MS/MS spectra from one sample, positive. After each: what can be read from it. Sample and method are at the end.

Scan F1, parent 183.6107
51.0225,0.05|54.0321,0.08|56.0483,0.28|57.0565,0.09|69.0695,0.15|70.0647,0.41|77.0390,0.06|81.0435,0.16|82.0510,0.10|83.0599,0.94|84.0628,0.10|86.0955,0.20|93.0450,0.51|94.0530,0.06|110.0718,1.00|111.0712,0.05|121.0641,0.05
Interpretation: No formula scored well. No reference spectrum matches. RT 5.1 min.

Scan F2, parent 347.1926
69.0690,0.10 C5H9+|86.0959,1.00 C5H12N+|87.0544,0.14 C3H7N2O+|87.0993,0.04|102.0543,0.05 C4H8NO2+|120.0656,0.06 C4H10NO3+|130.0494,0.11 C5H8NO3+|136.0383,0.04|154.0501,0.04 C7H8NO3+|175.0711,0.06 C6H11N2O4+|183.1121,0.11 C9H15N2O2+|200.0552,0.08 C8H10NO5+|200.1399,0.06 C9H18N3O2+|211.1072,0.05 C10H15N2O3+|216.0984,0.11 C8H14N3O4+|217.0818,0.37 C8H13N2O5+|228.1358,0.08|234.1078,0.17 C8H16N3O5+
Interpretation: Tentatively Ile-Asn-Thr, CCC(C)C(N)C(=O)NC(CC(N)=O)C(=O)NC(C(=O)O)C(C)O or a related isomer (C14H26N4O6, [M+H]+). Likely class: Polypeptides. (p = 0.52). RT 5.0 min.
Candidates for C14H26N4O6 [M+H]+, with the chance of each: Ile-Asn-Thr, CCC(C)C(N)C(=O)NC(CC(N)=O)C(=O)NC(C(=O)O)C(C)O: 0.42; Leu-Asn-Thr, CC(C)CC(N)C(=O)NC(CC(N)=O)C(=O)NC(C(=O)O)C(C)O: 0.07; not listed: 0.51

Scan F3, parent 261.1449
56.0490,0.15 C3H6N+|84.0442,1.00 C4H6NO+|86.0962,0.81 C5H12N+|87.0998,0.05|102.0552,0.44 C4H8NO2+|132.1021,0.69 C6H14NO2+|197.1285,0.36 C10H17N2O2+ loss of CH2O2 + H2O|243.1357,0.05
Interpretation: Tentatively Glu-Leu, CC(C)CC(NC(=O)C(N)CCC(=O)O)C(=O)O or a related isomer (C11H20N2O5, [M+H]+). Likely class: Carboxylic acids and derivatives. (p = 0.52). RT 5.1 min.
Candidates for C11H20N2O5 [M+H]+, with the chance of each: Glu-Leu, CC(C)CC(NC(=O)C(N)CCC(=O)O)C(=O)O: 0.49; glutamylisoleucine, CCC(C)C(NC(=O)C(N)CCC(=O)O)C(=O)O: 0.04; not listed: 0.47

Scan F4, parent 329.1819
56.0486,0.15 C3H6N+|69.0317,0.14|70.0642,1.00 C4H8N+|72.0796,0.29|82.0632,0.08|84.0438,0.24 C4H6NO+|84.0806,0.15 C5H10N+|86.0948,0.11|94.0315,0.08|110.0706,0.21 C5H8N3+|115.0857,0.12 C5H11N2O+|119.0346,0.14|129.1028,0.21 C6H13N2O+|136.0616,0.68|167.0800,0.11|173.0923,0.14 C7H13N2O3+|176.9924,0.09|215.1397,0.29 C10H19N2O3+|216.1002,0.09|225.1246,0.27|253.1363,0.09|295.1288,0.15
Interpretation: Tentative composition C14H25N4O5+. This scan alone may not settle the call. (p = 0.73). RT 5.1 min.
Candidates for C14H24N4O5 [M+H]+, with the chance of each: Asn-Pro-Val, CC(C)C(NC(=O)C1CCCN1C(=O)C(N)CC(N)=O)C(=O)O: 0.09; CC(C)C(N)C(=O)N1CCCC1C(=O)NCC(=O)NCC(=O)O: 0.07; CC(C)C(N)C(=O)NCC(=O)N1CCCC1C(=O)NCC(=O)O: 0.03; not listed: 0.81

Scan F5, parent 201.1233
57.0680,0.05|60.0440,0.45 C2H6NO+|70.0285,0.07 C3H4NO+|70.0648,0.13 C4H8N+|72.0443,0.09 C3H6NO+|84.0803,0.15 C5H10N+|86.0962,1.00 C5H12N+|110.0734,0.05|111.0708,0.05|112.0713,0.05|122.0996,0.05|128.1078,0.10 C7H14NO+ loss of C2H3NO2|130.0656,0.20 C9H8N+ loss of H9NO3|137.0536,0.07|143.0740,0.07|155.1211,0.09|158.0842,0.08|159.0923,0.06|164.0864,0.08|173.1295,0.19 C8H17N2O2+ loss of CO|185.0738,0.06|201.1227,0.05 precursor
Interpretation: Likely formula C9H16N2O3 ([M+H]+, ion C9H17N2O3+). (p = 0.79). RT 5.0 min.
Candidates for C9H16N2O3 [M+H]+, with the chance of each: CC(C)CC1N=C(O)C(CO)N=C1O: 0.16; not listed: 0.84

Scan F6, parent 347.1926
69.0693,0.05 C5H9+|86.0959,1.00 C5H12N+|87.0554,0.06 C3H7N2O+|87.0993,0.04|120.0661,0.06 C4H10NO3+|130.0500,0.06 C5H8NO3+|183.1131,0.07 C9H15N2O2+|200.0551,0.05 C8H10NO5+|200.1391,0.07 C9H18N3O2+|211.1077,0.06 C10H15N2O3+|216.0983,0.19 C8H14N3O4+|217.0822,0.28 C8H13N2O5+|228.1347,0.10 C10H18N3O3+|234.1088,0.20 C8H16N3O5+
Interpretation: Tentatively Ile-Asn-Thr, CCC(C)C(N)C(=O)NC(CC(N)=O)C(=O)NC(C(=O)O)C(C)O or a related isomer (C14H26N4O6, [M+H]+). (p = 0.52). RT 5.0 min.
Candidates for C14H26N4O6 [M+H]+, with the chance of each: Ile-Asn-Thr, CCC(C)C(N)C(=O)NC(CC(N)=O)C(=O)NC(C(=O)O)C(C)O: 0.42; Leu-Asn-Thr, CC(C)CC(N)C(=O)NC(CC(N)=O)C(=O)NC(C(=O)O)C(C)O: 0.07; not listed: 0.51

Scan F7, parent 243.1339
56.0489,0.40 C3H6N+|56.9640,0.13|70.0641,0.65|84.0432,0.56|84.0801,0.26 C5H10N+|84.9632,0.14|86.0604,0.11 C4H8NO+|86.0965,1.00 C5H12N+|95.0603,0.39 C5H7N2+|101.1091,0.18|103.0549,0.11 C8H7+|116.0746,0.14|126.0920,0.11 C7H12NO+|130.0855,0.11 C6H12NO2+|130.1078,0.11|132.1028,0.11 C6H14NO2+|135.8904,0.11|141.0665,0.32 C6H9N2O2+|151.1226,0.31 C9H15N2+ loss of C2H4O4|153.1017,0.11 C8H13N2O+ loss of C3H6O3|181.1174,0.14|215.1404,0.21
Interpretation: Tentative composition C11H19N2O4+. Likely class: Carboxylic acids and derivatives. (p = 0.84). RT 5.0 min.

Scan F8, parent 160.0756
51.0236,0.08 C4H3+|72.9857,0.04|78.0403,0.06|89.0411,0.04|90.0483,0.09|97.9711,0.05|102.0474,0.06 C8H6+•|103.0538,0.07 C8H7+ loss of C2H3NO|104.0505,0.04|115.0546,0.26 C9H7+ loss of CH3NO|115.0891,0.04|116.9758,0.05|117.0569,0.11 C8H7N+•|118.9829,0.04|124.9700,0.05|129.0564,0.05 C9H7N+•|130.0661,0.41 C9H8N+ loss of CH2O|131.0736,0.08 C9H9N+•|132.0797,0.23|140.0514,0.07|142.0643,0.06 C10H8N+ loss of H2O|160.0758,1.00 precursor
Interpretation: [M+H]+ of C10H9NO; best candidate, uncertain: quinolin-4-ylmethanol, OCc1ccnc2ccccc12. This scan alone may not settle the call. (p = 0.64). RT 5.0 min.
Candidates for C10H9NO [M+H]+, with the chance of each: quinolin-4-ylmethanol, OCc1ccnc2ccccc12: 0.64; not listed: 0.36

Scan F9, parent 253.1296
56.0492,0.07 C3H6N+|61.0099,0.05|70.0648,0.52 C4H8N+|80.0482,0.05|81.0445,0.09 C4H5N2+|82.0527,0.05|83.0596,0.15 C4H7N2+|84.0809,0.28 C5H10N+|98.0607,0.13 C5H8NO+|110.0720,0.35 C5H8N3+|121.0648,0.18 C8H9O+|122.0959,0.05 C8H12N+|125.0710,0.15 C6H9N2O+|129.1008,0.11|130.0849,0.04|147.1112,0.05|156.0726,0.05|160.0732,0.05|167.1178,0.08 C9H15N2O+ loss of C2H2N2O2|194.1274,0.11|195.1120,1.00 C10H15N2O2+ loss of CH2N2O|237.1368,0.05
Interpretation: Tentatively Histidylproline, NC(Cc1c[nH]cn1)C(=O)N1CCCC1C(=O)O or a related isomer (C11H16N4O3, [M+H]+). (p = 0.56). RT 5.1 min.
Candidates for C11H16N4O3 [M+H]+, with the chance of each: Histidylproline, NC(Cc1c[nH]cn1)C(=O)N1CCCC1C(=O)O: 0.47; not listed: 0.53

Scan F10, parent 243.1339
55.0173,0.14 C3H3O+|70.0646,0.83 C4H8N+|81.0737,0.12|82.0659,0.16 C5H8N+|84.0432,0.78|84.0808,0.16 C5H10N+|86.0588,0.14|86.0969,1.00 C5H12N+|105.0505,0.11|107.0585,0.16|110.0672,0.15|110.0956,0.10 C7H12N+|113.0702,0.10 C5H9N2O+|115.0860,0.11 C5H11N2O+|119.0308,0.15|126.0550,0.11 C6H8NO2+|129.1041,0.17|132.1009,0.21|134.0972,0.10 C9H12N+|141.1007,0.14|187.0996,0.11|207.1730,0.11
Interpretation: Likely formula C11H18N2O4 ([M+H]+, ion C11H19N2O4+). Likely class: Carboxylic acids and derivatives. (p = 0.83). RT 5.0 min.
Candidates for C11H18N2O4 [M+H]+, with the chance of each: Pyroglutamylleucine, CC(C)CC(NC(=O)C1CCC(=O)N1)C(=O)O: 0.14; not listed: 0.86

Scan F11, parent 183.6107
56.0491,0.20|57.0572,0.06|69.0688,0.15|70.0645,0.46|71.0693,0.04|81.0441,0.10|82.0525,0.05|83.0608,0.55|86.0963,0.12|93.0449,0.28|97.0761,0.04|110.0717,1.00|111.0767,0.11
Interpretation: No formula scored well. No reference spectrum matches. RT 5.1 min.

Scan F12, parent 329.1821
55.0175,0.10 C3H3O+|70.0285,0.15 C3H4NO+|70.0647,1.00 C4H8N+|72.0801,0.21 C4H10N+|81.0325,0.13 C3H3N3+•|84.0431,0.14|86.0950,0.40|109.0766,0.09 C6H9N2+|112.0494,0.09|119.0367,0.11 C7H5NO+•|131.1282,0.10|136.0620,0.89|137.0662,0.16|140.1084,0.10|157.0752,0.09 C10H9N2+|169.1022,0.10|215.1382,0.18 C10H19N2O3+|225.1239,0.28 C11H17N2O3+|231.0985,0.09 C9H15N2O5+ loss of C5H10N2|253.1194,0.09 C12H17N2O4+ loss of C2H8N2O|295.1307,0.12|312.0485,0.09
Interpretation: Tentative composition C14H25N4O5+. This scan alone may not settle the call. (p = 0.73). RT 5.1 min.
Candidates for C14H24N4O5 [M+H]+, with the chance of each: Asn-Pro-Val, CC(C)C(NC(=O)C1CCCN1C(=O)C(N)CC(N)=O)C(=O)O: 0.09; CC(C)C(N)C(=O)N1CCCC1C(=O)NCC(=O)NCC(=O)O: 0.07; CC(C)C(N)C(=O)NCC(=O)N1CCCC1C(=O)NCC(=O)O: 0.03; not listed: 0.81

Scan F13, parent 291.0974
68.0487,0.28 C4H6N+|74.0586,0.34|86.0962,1.00|100.0389,0.31 C4H6NO2+|114.0546,0.31 C5H8NO2+|115.0542,0.25 C9H7+|117.0589,0.38|118.0642,0.19 C8H8N+|120.0660,0.22 C4H10NO3+|128.0508,0.25|130.0656,0.79 C9H8N+|131.0691,0.22|132.0444,0.42 C8H6NO+|132.0802,0.41 C9H10N+|146.0452,0.38 C5H8NO4+|146.0603,0.48 C9H8NO+|158.0601,0.70 C10H8NO+|159.0770,0.38 C6H11N2O3+|160.0760,0.45 C10H10NO+|199.0869,0.36 C12H11N2O+ loss of C2H4O4|201.1016,0.23 C12H13N2O+ loss of C2H2O4|245.0920,0.71 C13H13N2O3+ loss of CH2O2
Interpretation: Tentative composition C14H15N2O5+. This scan alone may not settle the call. (p = 0.77). RT 5.0 min.

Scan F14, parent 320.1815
60.0437,0.28 C2H6NO+|69.0697,0.06 C5H9+|72.0799,0.13 C4H10N+|86.0959,0.86 C5H12N+|87.0549,0.07 C3H7N2O+|87.1009,0.05|102.0553,0.08 C4H8NO2+|120.0670,0.07|128.1060,0.06|173.1290,1.00 C8H17N2O2+|174.1309,0.08|186.1681,0.05|201.1218,0.07
Interpretation: Likely formula C13H25N3O6 ([M+H]+, ion C13H26N3O6+). Likely class: Polypeptides. (p = 0.96). RT 5.0 min.
Candidates for C13H25N3O6 [M+H]+, with the chance of each: Ser-Ile-Thr, CCC(C)C(NC(=O)C(N)CO)C(=O)NC(C(=O)O)C(C)O: 0.30; Ser-Leu-Thr, CC(C)CC(NC(=O)C(N)CO)C(=O)NC(C(=O)O)C(C)O: 0.07; not listed: 0.63

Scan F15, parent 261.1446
56.0490,0.25 C3H6N+|84.0439,1.00 C4H6NO+|86.0960,0.87 C5H12N+|102.0547,0.38 C4H8NO2+|129.0641,0.04|132.1020,0.64 C6H14NO2+|133.1067,0.08|141.0676,0.06|159.0894,0.05|197.1292,0.27 C10H17N2O2+ loss of CH2O2 + H2O|198.1315,0.05|243.1328,0.09
Interpretation: Tentatively Glu-Leu, CC(C)CC(NC(=O)C(N)CCC(=O)O)C(=O)O or a related isomer (C11H20N2O5, [M+H]+). Likely class: Carboxylic acids and derivatives. (p = 0.52). RT 5.0 min.
Candidates for C11H20N2O5 [M+H]+, with the chance of each: Glu-Leu, CC(C)CC(NC(=O)C(N)CCC(=O)O)C(=O)O: 0.49; glutamylisoleucine, CCC(C)C(NC(=O)C(N)CCC(=O)O)C(=O)O: 0.04; not listed: 0.47

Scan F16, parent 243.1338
56.0482,0.07|60.0444,0.07 C2H6NO+|66.0417,0.08|69.0711,0.07|70.0642,0.23 C4H8N+|71.0674,0.07|79.0528,0.08|80.0141,0.07 C4H2NO+|84.0447,0.52 C4H6NO+|86.0955,1.00|90.0576,0.09|97.9899,0.07|116.0796,0.08|120.0797,0.08|127.0883,0.08|132.1015,0.28 C6H14NO2+|141.0557,0.07 C7H9O3+|164.0852,0.08|167.0107,0.07|181.0759,0.07|197.1291,0.22 C10H17N2O2+ loss of CH2O2|243.1351,0.07 precursor
Interpretation: Likely formula C11H18N2O4 ([M+H]+, ion C11H19N2O4+). Likely class: Carboxylic acids and derivatives. (p = 0.77). RT 5.0 min.
Candidates for C11H18N2O4 [M+H]+, with the chance of each: Pyroglutamylleucine, CC(C)CC(NC(=O)C1CCC(=O)N1)C(=O)O: 0.19; PyroglutamylIsoleucine, CCC(C)C(NC(=O)C1CCC(=O)N1)C(=O)O: 0.05; not listed: 0.76

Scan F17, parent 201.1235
60.0435,0.43 C2H6NO+|70.0281,0.04 C3H4NO+|86.0958,1.00 C5H12N+|87.0554,0.09 C3H7N2O+|87.1008,0.05|110.0726,0.05|114.0927,0.14|127.1259,0.04|130.0659,0.18 C9H8N+ loss of H9NO3|141.1017,0.06 C7H13N2O+ loss of C2H4O2|155.1185,0.10 C8H15N2O+ loss of CH2O2|173.1299,0.12
Interpretation: Likely formula C9H16N2O3 ([M+H]+, ion C9H17N2O3+). (p = 0.81). RT 5.1 min.
Candidates for C9H16N2O3 [M+H]+, with the chance of each: CC(C)CC1N=C(O)C(CO)N=C1O: 0.16; not listed: 0.84

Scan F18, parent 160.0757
72.0812,0.13|77.0401,0.05|80.9451,0.06|87.0548,0.07|89.0375,0.11|91.0359,0.05|93.0554,0.05|101.0399,0.06|102.0936,0.07|103.0548,0.07 C8H7+ loss of C2H3NO|115.0550,0.24 C9H7+ loss of CH3NO|116.0623,0.05|116.9760,0.09|117.0563,0.09|117.9770,0.07|130.0654,0.85 C9H8N+ loss of CH2O|131.0670,0.12|132.0807,0.19 C9H10N+ loss of CO|133.0843,0.05|142.0645,0.07 C10H8N+ loss of H2O|143.0735,0.08|160.0761,1.00 precursor
Interpretation: Likely formula C10H9NO ([M+H]+, ion C10H10NO+). This scan alone may not settle the call. (p = 0.84). RT 5.0 min.

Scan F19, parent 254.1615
70.0646,0.33 C4H8N+|84.0446,0.04 C4H6NO+|84.0798,0.05|84.9585,0.08|93.0439,0.05 C5H5N2+|98.0606,0.09 C5H8NO+|110.0713,0.13 C5H8N3+|121.0647,0.13 C8H9O+|125.0709,0.07 C6H9N2O+|129.1019,0.05 C6H13N2O+|153.0659,0.04 C7H9N2O2+|167.1158,0.08|194.1290,0.12 C10H16N3O+ loss of CH4N2O|195.1130,1.00 C10H15N2O2+ loss of CH5N3|196.1167,0.13|197.1288,0.04 C10H17N2O2+ loss of CH3N3|254.1620,0.29 precursor
Interpretation: Likely formula C11H19N5O2 ([M+H]+, ion C11H20N5O2+). This scan alone may not settle the call. (p = 0.70). RT 5.0 min.
Candidates for C11H19N5O2 [M+H]+, with the chance of each: Verpacamide A, NC(N)=NCCCC1NC(=O)C2CCCN2C1=O: 0.31; not listed: 0.69

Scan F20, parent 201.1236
60.0437,0.33 C2H6NO+|70.0283,0.05 C3H4NO+|86.0961,1.00 C5H12N+|110.0706,0.09|114.0923,0.08 C6H12NO+ loss of C3H5NO2|128.1081,0.06|130.0651,0.04 C9H8N+ loss of H9NO3|155.1190,0.05|173.1287,0.12 C8H17N2O2+ loss of CO
Interpretation: Likely formula C9H16N2O3 ([M+H]+, ion C9H17N2O3+). (p = 0.87). RT 5.1 min.
Candidates, with the chance of each: CC(C)CC1N=C(O)C(CO)N=C1O as [M+H]+: 0.30; Cyclo-(Ile-Ser), CCC(C)C1NC(=O)C(CO)NC1=O as [M+H]+: 0.14; Serylleucine, CC(C)CC(NC(=O)C(N)CO)C(=O)O as [M+H-H2O]+: 0.05; not listed: 0.51

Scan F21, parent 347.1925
69.0692,0.09 C5H9+|84.0438,0.07 C4H6NO+|86.0958,1.00 C5H12N+|87.0548,0.10 C3H7N2O+|120.0655,0.05 C4H10NO3+|130.0502,0.07 C5H8NO3+|183.1129,0.11 C9H15N2O2+|199.0726,0.04|200.1392,0.05 C9H18N3O2+|216.0984,0.15 C8H14N3O4+|217.0819,0.27 C8H13N2O5+|228.1348,0.07 C10H18N3O3+|234.1084,0.15 C8H16N3O5+
Interpretation: Tentatively Ile-Asn-Thr, CCC(C)C(N)C(=O)NC(CC(N)=O)C(=O)NC(C(=O)O)C(C)O or a related isomer (C14H26N4O6, [M+H]+). Likely class: Polypeptides. (p = 0.52). RT 5.0 min.
Candidates for C14H26N4O6 [M+H]+, with the chance of each: Ile-Asn-Thr, CCC(C)C(N)C(=O)NC(CC(N)=O)C(=O)NC(C(=O)O)C(C)O: 0.42; Leu-Asn-Thr, CC(C)CC(N)C(=O)NC(CC(N)=O)C(=O)NC(C(=O)O)C(C)O: 0.07; not listed: 0.51

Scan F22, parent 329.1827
70.0645,1.00 C4H8N+|72.0799,0.23 C4H10N+|83.0607,0.16 C4H7N2+|86.0966,0.11 C5H12N+|87.0539,0.12|93.0422,0.14|102.0534,0.14|110.0708,0.20 C5H8N3+|130.0492,0.15 C5H8NO3+|136.0616,0.92|161.0918,0.08 C6H13N2O3+|176.9946,0.12|182.0970,0.08 C13H12N+|184.1089,0.10 C8H14N3O2+|204.1370,0.09|215.1398,0.24 C10H19N2O3+|216.0987,0.13 C8H14N3O4+|225.1234,0.25 C11H17N2O3+|230.1144,0.12 C9H16N3O4+ loss of C5H9NO|253.1149,0.10|295.1279,0.20|296.1291,0.09
Interpretation: Tentative composition C14H25N4O5+. This scan alone may not settle the call. (p = 0.73). RT 5.1 min.
Candidates for C14H24N4O5 [M+H]+, with the chance of each: Asn-Pro-Val, CC(C)C(NC(=O)C1CCCN1C(=O)C(N)CC(N)=O)C(=O)O: 0.09; CC(C)C(N)C(=O)N1CCCC1C(=O)NCC(=O)NCC(=O)O: 0.07; CC(C)C(N)C(=O)NCC(=O)N1CCCC1C(=O)NCC(=O)O: 0.03; not listed: 0.81

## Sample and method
Organism or sample type: Pseudomonas aeruginosa
Acquired on: timsTOF Pro
Preparation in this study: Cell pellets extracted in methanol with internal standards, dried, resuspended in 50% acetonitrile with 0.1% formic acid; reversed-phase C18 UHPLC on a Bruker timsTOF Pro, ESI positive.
Time: grown to OD600 about 2
Strain: isolate ESP067
Extract: methanol
Method: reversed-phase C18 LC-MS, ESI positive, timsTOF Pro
Material: bacterial cell pellet
Medium: LB medium
Dataset: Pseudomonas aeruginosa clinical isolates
Keywords: Pseudomonas aeruginosa
MassIVE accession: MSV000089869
